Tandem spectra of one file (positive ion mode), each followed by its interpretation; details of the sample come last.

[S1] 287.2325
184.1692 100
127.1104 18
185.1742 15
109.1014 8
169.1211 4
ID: [M+H]+ of C15H30N2O3, probably carboxymethyl-dimethyl-[3-(octanoylamino)propyl]azanium, CCCCCCCC(=O)NCCC[N+](C)(C)CC(=O)[O-]. (p = 0.82). Eluted at 4.5 min.
Possible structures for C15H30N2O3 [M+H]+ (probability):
  carboxymethyl-dimethyl-[3-(octanoylamino)propyl]azanium, CCCCCCCC(=O)NCCC[N+](C)(C)CC(=O)[O-], p=0.82
  not listed, p=0.18
Peak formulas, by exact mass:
  m/z 109.1014 C8H13+ (loss of C7H18N2O3)
  m/z 127.1104 C8H15O+ (loss of C7H16N2O2)
  m/z 184.1692 C11H22NO+ (loss of C4H9NO2)

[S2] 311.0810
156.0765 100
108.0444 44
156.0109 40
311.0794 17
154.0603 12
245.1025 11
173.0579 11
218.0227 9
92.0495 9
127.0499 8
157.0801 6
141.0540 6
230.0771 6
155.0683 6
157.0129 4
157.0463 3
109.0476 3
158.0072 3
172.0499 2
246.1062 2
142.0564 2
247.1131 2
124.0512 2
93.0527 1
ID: [M+H]+ of C12H14N4O4S, probably Sulfadimethoxine, COc1cc(NS(=O)(=O)c2ccc(N)cc2)nc(OC)n1. (p = 0.79). Eluted at 4.8 min.
Possible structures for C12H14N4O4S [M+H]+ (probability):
  Sulfadimethoxine, COc1cc(NS(=O)(=O)c2ccc(N)cc2)nc(OC)n1, p=0.79
  sulphamoprine, COc1cc(OC)nc(NS(=O)(=O)c2ccc(N)cc2)n1, p=0.09
  Sulfadoxine, COc1ncnc(NS(=O)(=O)c2ccc(N)cc2)c1OC, p=0.05
  not listed, p=0.07
Peak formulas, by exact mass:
  m/z 92.0495 C6H6N+
  m/z 108.0444 C6H6NO+
  m/z 127.0499 C5H7N2O2+ (loss of C7H8N2O2S)
  m/z 141.0540 C7H9O3+ (loss of C5H6N4OS)
  m/z 154.0603 C6H8N3O2+ (loss of C6H7NO2S)
  m/z 156.0109 C6H6NO2S+ (loss of C6H9N3O2)
  m/z 156.0765 C6H10N3O2+ (loss of C6H5NO2S)
  m/z 218.0227 C6H8N3O4S+ (loss of C6H7N)
  m/z 245.1025 C12H13N4O2+ (loss of H2O2S)
  m/z 311.0794 C12H15N4O4S+ (precursor)

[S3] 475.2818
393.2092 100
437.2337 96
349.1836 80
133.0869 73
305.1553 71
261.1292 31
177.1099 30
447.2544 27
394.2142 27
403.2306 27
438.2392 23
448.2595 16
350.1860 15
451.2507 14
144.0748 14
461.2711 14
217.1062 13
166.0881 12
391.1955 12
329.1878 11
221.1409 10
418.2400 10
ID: Neutral losses: C2H4 to 447.2544. By mass alone: 144.0748 C5H10N3O2+. No formula scored well. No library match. Eluted at 5.0 min.

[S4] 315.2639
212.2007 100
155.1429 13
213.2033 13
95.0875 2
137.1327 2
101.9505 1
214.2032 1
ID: Tentatively 2-[3-(decanoylamino)propyl-dimethylazaniumyl]acetate, CCCCCCCCCC(=O)NCCC[N+](C)(C)CC(=O)[O-] (C17H34N2O3, [M+H]+). (p = 0.54). Eluted at 5.4 min.
Possible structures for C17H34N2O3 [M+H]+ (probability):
  2-[3-(decanoylamino)propyl-dimethylazaniumyl]acetate, CCCCCCCCCC(=O)NCCC[N+](C)(C)CC(=O)[O-], p=0.54
  not listed, p=0.46
Peak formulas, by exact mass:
  m/z 155.1429 C10H19O+ (loss of C7H16N2O2)
  m/z 212.2007 C13H26NO+ (loss of C4H9NO2)

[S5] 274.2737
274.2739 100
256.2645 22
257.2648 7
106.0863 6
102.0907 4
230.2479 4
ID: C16H36NO2+; most likely C16H35NO2 as [M+H]+. No structure assigned. (p = 0.86). Eluted at 6.3 min.
Possible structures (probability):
  Lauryldiethanolamine, CCCCCCCCCCCCN(CCO)CCO as [M+H]+, p=0.32
  Palmitic acid, CCCCCCCCCCCCCCCC(=O)O as [M+NH4]+, p=0.07
  not listed, p=0.61
Peak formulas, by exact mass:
  m/z 102.0907 C5H12NO+ (loss of C11H24O)
  m/z 106.0863 C4H12NO2+ (loss of C12H24)
  m/z 230.2479 C14H32NO+ (loss of C2H4O)
  m/z 256.2645 C16H34NO+ (loss of H2O)
  m/z 274.2739 C16H36NO2+ (precursor)

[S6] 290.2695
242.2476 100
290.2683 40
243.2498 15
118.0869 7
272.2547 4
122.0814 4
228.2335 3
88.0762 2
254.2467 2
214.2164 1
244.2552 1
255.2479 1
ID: C16H36NO3+; most likely C16H35NO3 as [M+H]+. No structure assigned. (p = 0.81). Eluted at 6.4 min.
Possible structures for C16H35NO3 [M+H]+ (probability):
  N,N-bis(2-hydroxyethyl)dodecan-1-amine oxide, CCCCCCCCCCCC[N+]([O-])(CCO)CCO, p=0.46
  not listed, p=0.54
Peak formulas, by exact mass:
  m/z 118.0869 C5H12NO2+ (loss of C11H24O)
  m/z 242.2476 C15H32NO+ (loss of CH4O2)
  m/z 290.2683 C16H36NO3+ (precursor)

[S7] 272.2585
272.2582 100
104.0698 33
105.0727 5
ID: Ion formula C16H34NO2+; adduct and structure open. (p = 1.00). Eluted at 6.5 min.
Possible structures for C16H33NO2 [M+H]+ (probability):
  2-(Dodecyldimethylammonio)acetate, CCCCCCCCCCCC[N+](C)(C)CC(=O)[O-], p=0.30
  not listed, p=0.70
Peak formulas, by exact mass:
  m/z 104.0698 C4H10NO2+ (loss of C12H24)
  m/z 272.2582 C16H34NO2+ (precursor)

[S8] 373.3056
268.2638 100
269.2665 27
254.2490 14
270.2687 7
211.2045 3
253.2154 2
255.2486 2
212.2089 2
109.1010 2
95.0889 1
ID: C20H41N2O4+; most likely C20H40N2O4 as [M+H]+. No structure assigned. This scan alone may not settle the call. (p = 0.75). Eluted at 7.0 min.
Possible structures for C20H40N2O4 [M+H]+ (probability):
  CCCCCCCCCCCCCC(=O)NCCN(CCO)CC(=O)O, p=0.39
  not listed, p=0.61
Peak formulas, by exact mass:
  m/z 254.2490 C16H32NO+ (loss of C4H9NO3)
  m/z 268.2638 C17H34NO+ (loss of C3H7NO3)

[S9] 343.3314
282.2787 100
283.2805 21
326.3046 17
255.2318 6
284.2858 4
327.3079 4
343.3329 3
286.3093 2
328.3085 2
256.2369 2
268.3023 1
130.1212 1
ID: C20H43N2O2+; most likely C20H42N2O2 as [M+H]+. No structure assigned. (p = 0.99). Eluted at 7.6 min.
Possible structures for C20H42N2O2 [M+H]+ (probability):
  N-[2-(2-hydroxyethylamino)ethyl]hexadecanamide, CCCCCCCCCCCCCCCC(=O)NCCNCCO, p=0.30
  CCCCCCCCCCCCCCCC(=O)N(CCN)CCO (in silico), p=0.09
  not listed, p=0.61
Peak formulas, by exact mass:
  m/z 255.2318 C16H31O2+ (loss of C4H12N2)
  m/z 282.2787 C18H36NO+ (loss of C2H7NO)
  m/z 326.3046 C20H40NO2+ (loss of NH3)
  m/z 343.3329 C20H43N2O2+ (precursor)

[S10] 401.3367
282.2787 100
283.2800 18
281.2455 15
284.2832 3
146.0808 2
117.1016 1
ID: [M+H]+ of C22H44N2O4; a weak lead is CCCCCCCCCCCCCCCC(=O)NCCN(CCO)CC(=O)O or something close to it. (p = 0.62). Eluted at 7.6 min.
Possible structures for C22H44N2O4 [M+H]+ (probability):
  CCCCCCCCCCCCCCCC(=O)NCCN(CCO)CC(=O)O, p=0.62
  not listed, p=0.38
Peak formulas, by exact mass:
  m/z 281.2455 C18H33O2+ (loss of C4H12N2O2)
  m/z 282.2787 C18H36NO+ (loss of C4H9NO3)

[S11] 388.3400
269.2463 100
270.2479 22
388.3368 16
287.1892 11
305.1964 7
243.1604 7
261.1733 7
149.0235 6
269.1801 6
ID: Ion formula C22H46NO4+; adduct and structure open. This scan alone may not settle the call. (p = 0.97). Eluted at 7.7 min.
Peak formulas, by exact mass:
  m/z 269.2463 C17H33O2+ (loss of C5H13NO2)

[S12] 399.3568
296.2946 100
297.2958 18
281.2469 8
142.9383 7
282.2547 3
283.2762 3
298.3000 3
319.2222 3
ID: [M+H]+ of C23H46N2O3; probably pendecamaine, CCCCCCCCCCCCCCCC(=O)NCCC[N+](C)(C)CC(=O)[O-] or a near isomer. Likely class: Carboxylic acids and derivatives. (p = 0.80). Eluted at 7.8 min.
Possible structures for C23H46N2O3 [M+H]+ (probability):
  pendecamaine, CCCCCCCCCCCCCCCC(=O)NCCC[N+](C)(C)CC(=O)[O-], p=0.80
  not listed, p=0.20
Peak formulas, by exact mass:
  m/z 281.2469 C18H33O2+ (loss of C5H14N2O)
  m/z 296.2946 C19H38NO+ (loss of C4H9NO2)

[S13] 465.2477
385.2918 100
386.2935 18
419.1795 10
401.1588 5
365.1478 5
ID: [M+Na]+ of C20H42O8S; a weak lead is CCCCCCCCCCCCOCCOCCOCCOCCOS(=O)(=O)O or something close to it. (p = 0.66). Eluted at 8.0 min.
Possible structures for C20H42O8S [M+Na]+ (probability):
  CCCCCCCCCCCCOCCOCCOCCOCCOS(=O)(=O)O, p=0.66
  not listed, p=0.34
Peak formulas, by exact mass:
  m/z 385.2918 C20H42NaO5+ (loss of SO3)

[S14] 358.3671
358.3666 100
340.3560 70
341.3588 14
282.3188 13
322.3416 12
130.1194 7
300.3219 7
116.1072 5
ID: Ion formula probably C22H48NO2+. (p = 0.88). Eluted at 8.2 min.
Peak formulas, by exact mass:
  m/z 116.1072 C6H14NO+
  m/z 340.3560 C22H46NO+ (loss of H2O)
  m/z 358.3666 C22H48NO2+ (precursor)

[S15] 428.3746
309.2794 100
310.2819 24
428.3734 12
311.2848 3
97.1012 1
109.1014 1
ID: [M]+ of C25H50NO4; a weak lead is CCCCCCCCC=CCCCCCCCC(=O)OCC[N+](C)(CCO)CCO or something close to it. (p = 0.59). Eluted at 8.3 min.
Possible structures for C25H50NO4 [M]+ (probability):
  CCCCCCCCC=CCCCCCCCC(=O)OCC[N+](C)(CCO)CCO, p=0.59
  not listed, p=0.41
Peak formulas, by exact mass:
  m/z 309.2794 C20H37O2+ (loss of C5H13NO2)
  m/z 428.3734 C25H50NO4+ (precursor)

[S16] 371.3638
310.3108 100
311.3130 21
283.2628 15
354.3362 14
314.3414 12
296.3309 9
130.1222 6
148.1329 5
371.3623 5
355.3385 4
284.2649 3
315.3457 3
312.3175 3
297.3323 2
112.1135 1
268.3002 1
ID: C22H47N2O2+; most likely C22H46N2O2 as [M+H]+. No structure assigned. (p = 0.97). Eluted at 8.3 min.
Possible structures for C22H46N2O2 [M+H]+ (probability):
  N-[2-(2-hydroxyethylamino)ethyl]octadecanamide, CCCCCCCCCCCCCCCCCC(=O)NCCNCCO, p=0.30
  N-(2-aminoethyl)-N-(2-hydroxyethyl)octadecanamide, CCCCCCCCCCCCCCCCCC(=O)N(CCN)CCO, p=0.03
  not listed, p=0.67
Peak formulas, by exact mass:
  m/z 130.1222 C7H16NO+
  m/z 148.1329 C7H18NO2+
  m/z 283.2628 C18H35O2+ (loss of C4H12N2)
  m/z 296.3309 C20H42N+ (loss of C2H5NO2)
  m/z 310.3108 C20H40NO+ (loss of C2H7NO)
  m/z 314.3414 C20H44NO+ (loss of C2H3NO)
  m/z 354.3362 C22H44NO2+ (loss of NH3)
  m/z 371.3623 C22H47N2O2+ (precursor)

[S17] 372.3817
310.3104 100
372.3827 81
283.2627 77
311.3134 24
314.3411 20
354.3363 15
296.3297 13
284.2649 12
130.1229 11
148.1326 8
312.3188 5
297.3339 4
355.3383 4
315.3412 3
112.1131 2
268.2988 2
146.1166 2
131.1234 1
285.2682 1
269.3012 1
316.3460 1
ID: By mass alone: 148.1326 C7H18NO2+. Ranked ion formulas (unconfirmed): C23H50NO2+, score 0.13. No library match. Eluted at 8.3 min.

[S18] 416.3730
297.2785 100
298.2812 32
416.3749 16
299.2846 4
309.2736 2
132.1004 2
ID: Ion formula probably C24H50NO4+. (p = 0.75). Eluted at 8.4 min.
Possible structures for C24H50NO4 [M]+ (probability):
  CCCCCCCCCCCCCCCCC(=O)OCC[N+](C)(CCO)CCO (in silico), p=0.11
  not listed, p=0.89
Peak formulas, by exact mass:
  m/z 297.2785 C19H37O2+ (loss of C5H13NO2)
  m/z 416.3749 C24H50NO4+ (precursor)

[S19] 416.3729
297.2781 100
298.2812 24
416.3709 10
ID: Ion formula probably C24H50NO4+. (p = 0.60). Eluted at 8.4 min.
Peak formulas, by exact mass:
  m/z 297.2781 C19H37O2+ (loss of C5H13NO2)
  m/z 416.3709 C24H50NO4+ (precursor)

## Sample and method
Source given for the study: Homo sapiens
Instrument: maXis
Health: no asthma
Material: child mattress dust
Study: Mattress Dust
Keywords: asthma
MassIVE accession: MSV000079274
